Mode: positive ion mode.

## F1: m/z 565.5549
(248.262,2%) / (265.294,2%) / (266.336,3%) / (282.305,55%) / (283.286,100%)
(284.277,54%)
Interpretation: Ion formula probably C36H71N2O2+. What was isolated is the M+2 isotope of that ion. RT = 1535 s

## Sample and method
Organism or sample type: Homo sapiens
Mass spectrometer: LTQ Orbitrap Velos
Sample: material: Calu-3 2B4 cells; time: 7 hours; treatment: mock infection; method: lipidomics, positive mode
Dataset: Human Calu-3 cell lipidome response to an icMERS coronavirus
